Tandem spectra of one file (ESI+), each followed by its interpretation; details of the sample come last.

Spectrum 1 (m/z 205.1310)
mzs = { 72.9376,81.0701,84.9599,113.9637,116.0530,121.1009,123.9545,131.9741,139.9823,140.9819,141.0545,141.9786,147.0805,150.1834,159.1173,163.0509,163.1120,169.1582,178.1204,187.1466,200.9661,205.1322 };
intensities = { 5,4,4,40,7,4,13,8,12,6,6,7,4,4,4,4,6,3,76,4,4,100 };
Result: Losses from the precursor: HCN to 178.1204. Fragment formulas: 178.1204 C9H17NNaO+, 121.1009 C9H13+, 81.0701 C6H9+. Ion formula probably C10H18N2NaO+. Confidence 0.57. Observed at 3.4 min.

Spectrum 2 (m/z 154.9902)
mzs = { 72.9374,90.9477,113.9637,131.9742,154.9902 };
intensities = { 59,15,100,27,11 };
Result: Likely inorganic or metal-containing ion. Confidence 0.80. Observed at 3.4 min.

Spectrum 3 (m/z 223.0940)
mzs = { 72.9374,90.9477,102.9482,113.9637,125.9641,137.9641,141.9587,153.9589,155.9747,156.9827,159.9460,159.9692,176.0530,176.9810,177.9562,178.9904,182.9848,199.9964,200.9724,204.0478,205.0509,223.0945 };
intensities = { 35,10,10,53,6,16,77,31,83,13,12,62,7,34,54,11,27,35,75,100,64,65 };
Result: Ion formula probably C10H16NaO4+. Much of the strong signal is not assigned to this ion. Observed at 3.4 min.

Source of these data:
Organism: Mus musculus
Mass spectrometer: Q Exactive
Run details: extract: methanol-water (4:1); method: C18 reverse phase, positive mode, Q Exactive; strain: C57BL/6N; treatment: control (no sleep deprivation); health: healthy; material: serum
Project: ONR Primary - plasma
